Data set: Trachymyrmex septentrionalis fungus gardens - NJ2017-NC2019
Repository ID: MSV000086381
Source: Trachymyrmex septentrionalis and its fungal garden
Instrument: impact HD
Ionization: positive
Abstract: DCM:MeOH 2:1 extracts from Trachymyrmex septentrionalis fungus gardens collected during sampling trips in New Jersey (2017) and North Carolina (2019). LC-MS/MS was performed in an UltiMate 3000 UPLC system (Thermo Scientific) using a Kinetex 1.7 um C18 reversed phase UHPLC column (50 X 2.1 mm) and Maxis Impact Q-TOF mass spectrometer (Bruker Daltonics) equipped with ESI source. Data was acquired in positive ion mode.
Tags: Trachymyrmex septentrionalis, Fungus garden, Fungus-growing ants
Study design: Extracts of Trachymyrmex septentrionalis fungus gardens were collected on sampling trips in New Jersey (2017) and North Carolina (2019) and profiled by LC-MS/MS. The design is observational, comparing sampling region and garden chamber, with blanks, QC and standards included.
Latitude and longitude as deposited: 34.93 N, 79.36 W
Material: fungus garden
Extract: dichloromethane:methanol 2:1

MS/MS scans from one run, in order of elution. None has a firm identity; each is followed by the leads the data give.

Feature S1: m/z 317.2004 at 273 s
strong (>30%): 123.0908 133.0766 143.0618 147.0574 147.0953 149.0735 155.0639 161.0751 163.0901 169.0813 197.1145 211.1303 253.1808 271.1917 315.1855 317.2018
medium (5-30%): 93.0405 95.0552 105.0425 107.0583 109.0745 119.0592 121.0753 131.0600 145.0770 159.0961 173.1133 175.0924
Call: No confident formula. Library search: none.

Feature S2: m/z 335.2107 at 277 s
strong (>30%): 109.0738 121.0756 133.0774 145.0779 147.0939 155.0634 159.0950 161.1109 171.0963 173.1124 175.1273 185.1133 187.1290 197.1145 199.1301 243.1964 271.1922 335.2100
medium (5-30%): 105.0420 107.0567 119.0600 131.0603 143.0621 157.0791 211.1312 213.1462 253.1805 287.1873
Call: Small ions: 121.0756 C7H9N2+, 119.0600 C7H7N2+. No confident formula. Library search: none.

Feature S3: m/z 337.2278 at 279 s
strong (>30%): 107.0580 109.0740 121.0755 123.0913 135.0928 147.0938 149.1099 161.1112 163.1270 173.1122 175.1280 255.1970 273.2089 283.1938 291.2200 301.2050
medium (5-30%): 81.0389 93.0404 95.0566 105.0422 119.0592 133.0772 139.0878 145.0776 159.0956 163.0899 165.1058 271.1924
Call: Neutral losses: 2 H2O to 301.2050. Small ions: 123.0913 C7H11N2+, 121.0755 C7H9N2+. No confident formula. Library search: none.

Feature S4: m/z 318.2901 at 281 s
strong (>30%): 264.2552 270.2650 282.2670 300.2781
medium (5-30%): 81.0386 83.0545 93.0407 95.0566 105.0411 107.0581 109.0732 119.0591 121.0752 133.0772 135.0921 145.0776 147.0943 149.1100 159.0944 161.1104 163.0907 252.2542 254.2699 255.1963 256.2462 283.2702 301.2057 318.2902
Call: Neutral losses: H2O to 300.2781. Small ions: 135.0921 C8H11N2+. No confident formula. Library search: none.

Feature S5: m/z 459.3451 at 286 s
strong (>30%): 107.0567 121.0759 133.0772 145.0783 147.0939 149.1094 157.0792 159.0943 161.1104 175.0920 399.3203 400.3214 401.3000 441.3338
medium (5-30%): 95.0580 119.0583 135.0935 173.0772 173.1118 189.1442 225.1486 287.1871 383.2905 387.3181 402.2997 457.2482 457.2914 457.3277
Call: Neutral losses: H2O to 441.3338. Small ions: 121.0759 C7H9N2+. No confident formula. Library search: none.

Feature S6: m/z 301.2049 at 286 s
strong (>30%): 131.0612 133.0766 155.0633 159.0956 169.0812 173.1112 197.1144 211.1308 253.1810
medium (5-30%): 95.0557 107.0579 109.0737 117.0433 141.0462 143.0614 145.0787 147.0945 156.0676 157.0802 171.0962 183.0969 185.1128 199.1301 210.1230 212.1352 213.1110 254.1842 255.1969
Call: No confident formula. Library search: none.

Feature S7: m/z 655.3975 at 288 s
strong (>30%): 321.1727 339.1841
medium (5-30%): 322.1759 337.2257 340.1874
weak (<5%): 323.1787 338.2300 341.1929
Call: Best ion formula, uncertain: C40H56NaO6+.

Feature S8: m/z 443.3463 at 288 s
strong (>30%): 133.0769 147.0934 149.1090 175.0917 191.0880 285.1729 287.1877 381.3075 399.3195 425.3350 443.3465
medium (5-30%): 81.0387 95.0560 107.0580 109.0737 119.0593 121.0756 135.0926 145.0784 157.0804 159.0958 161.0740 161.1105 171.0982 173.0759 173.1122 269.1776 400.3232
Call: Neutral losses: H2O to 425.3350. Small ions: 121.0756 C7H9N2+. No confident formula. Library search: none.

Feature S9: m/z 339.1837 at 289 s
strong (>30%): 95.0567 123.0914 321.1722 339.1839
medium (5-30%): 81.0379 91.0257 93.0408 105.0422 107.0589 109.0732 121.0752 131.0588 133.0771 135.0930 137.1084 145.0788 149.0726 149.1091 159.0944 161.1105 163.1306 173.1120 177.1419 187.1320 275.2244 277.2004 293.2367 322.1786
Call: Neutral losses: H2O to 321.1722. Small ions: 123.0914 C7H11N2+. No confident formula. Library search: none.

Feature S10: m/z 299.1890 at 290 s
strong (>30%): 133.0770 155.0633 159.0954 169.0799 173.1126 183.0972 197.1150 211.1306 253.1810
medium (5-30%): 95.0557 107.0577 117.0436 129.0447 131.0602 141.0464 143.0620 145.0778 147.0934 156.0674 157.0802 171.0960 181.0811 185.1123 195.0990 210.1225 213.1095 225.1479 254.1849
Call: No confident formula. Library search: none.

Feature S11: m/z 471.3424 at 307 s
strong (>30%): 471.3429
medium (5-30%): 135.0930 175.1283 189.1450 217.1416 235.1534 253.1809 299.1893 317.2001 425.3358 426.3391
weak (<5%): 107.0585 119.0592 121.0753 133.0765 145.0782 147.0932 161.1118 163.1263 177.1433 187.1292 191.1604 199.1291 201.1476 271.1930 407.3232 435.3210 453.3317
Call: Neutral losses: H2O to 453.3317, 2 H2O to 435.3210, CH2O2 to 425.3358. No confident formula. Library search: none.

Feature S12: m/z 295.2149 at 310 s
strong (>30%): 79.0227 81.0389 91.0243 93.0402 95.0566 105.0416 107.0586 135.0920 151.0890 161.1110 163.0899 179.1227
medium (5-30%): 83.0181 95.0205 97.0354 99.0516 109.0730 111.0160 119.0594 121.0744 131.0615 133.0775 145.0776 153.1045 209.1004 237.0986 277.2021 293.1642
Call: Small ions: 135.0920 C8H11N2+. No confident formula. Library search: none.

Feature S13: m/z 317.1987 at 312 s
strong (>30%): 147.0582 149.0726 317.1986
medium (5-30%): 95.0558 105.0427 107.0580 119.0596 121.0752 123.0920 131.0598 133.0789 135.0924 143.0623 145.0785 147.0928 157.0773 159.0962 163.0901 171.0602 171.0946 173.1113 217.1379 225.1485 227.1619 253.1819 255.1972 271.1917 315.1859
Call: Neutral losses: CH2O2 to 271.1917, CH2O2 + H2O to 253.1819. Small ions: 123.0920 C7H11N2+. No confident formula. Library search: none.

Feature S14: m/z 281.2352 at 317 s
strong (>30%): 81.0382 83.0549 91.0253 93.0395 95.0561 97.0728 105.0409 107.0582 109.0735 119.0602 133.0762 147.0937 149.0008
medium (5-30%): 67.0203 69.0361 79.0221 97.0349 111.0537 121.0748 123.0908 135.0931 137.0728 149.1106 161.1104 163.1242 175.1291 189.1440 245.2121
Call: No confident formula. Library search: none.

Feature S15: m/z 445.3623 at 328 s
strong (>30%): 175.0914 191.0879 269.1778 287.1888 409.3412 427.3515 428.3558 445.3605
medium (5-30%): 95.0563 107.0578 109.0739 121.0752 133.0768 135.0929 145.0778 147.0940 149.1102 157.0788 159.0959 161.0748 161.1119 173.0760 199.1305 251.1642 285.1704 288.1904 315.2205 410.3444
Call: Neutral losses: H2O to 427.3515, 2 H2O to 409.3412. No confident formula. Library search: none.
